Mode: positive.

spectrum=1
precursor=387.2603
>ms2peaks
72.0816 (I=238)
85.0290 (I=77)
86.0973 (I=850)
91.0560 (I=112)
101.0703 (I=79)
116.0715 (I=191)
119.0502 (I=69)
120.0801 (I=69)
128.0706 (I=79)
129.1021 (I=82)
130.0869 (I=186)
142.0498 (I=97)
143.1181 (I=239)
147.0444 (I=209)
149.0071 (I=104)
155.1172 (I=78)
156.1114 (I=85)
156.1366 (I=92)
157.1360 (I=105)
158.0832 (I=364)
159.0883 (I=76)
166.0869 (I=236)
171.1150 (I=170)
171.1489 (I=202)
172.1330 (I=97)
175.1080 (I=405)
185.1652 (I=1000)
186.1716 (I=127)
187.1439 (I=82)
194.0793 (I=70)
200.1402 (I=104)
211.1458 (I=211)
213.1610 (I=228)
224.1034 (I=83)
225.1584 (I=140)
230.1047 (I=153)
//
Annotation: Ion formula probably C18H35N4O5+. (p = 0.67). It comes off at 2.7 min.
Annotated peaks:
- m/z 72.0816 C4H10N+
- m/z 85.0290 C4H5O2+
- m/z 86.0973 C5H12N+
- m/z 116.0715 C5H10NO2+
- m/z 119.0502 C8H7O+
- m/z 128.0706 C6H10NO2+
- m/z 129.1021 C6H13N2O+
- m/z 130.0869 C6H12NO2+
- m/z 142.0498 C6H8NO3+
- m/z 143.1181 C7H15N2O+
- m/z 147.0444 C9H7O2+
- m/z 166.0869 C9H12NO2+
- m/z 171.1489 C9H19N2O+
- m/z 172.1330 C9H18NO2+
- m/z 175.1080 C7H15N2O3+
- m/z 185.1652 C10H21N2O+
- m/z 187.1439 C9H19N2O2+
- m/z 200.1402 C9H18N3O2+
- m/z 211.1458 C11H19N2O2+
- m/z 213.1610 C11H21N2O2+

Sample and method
Source: Malus domestica
Acquired on: maXis
This injection: material: apple cider; strain: Ribston Pippin
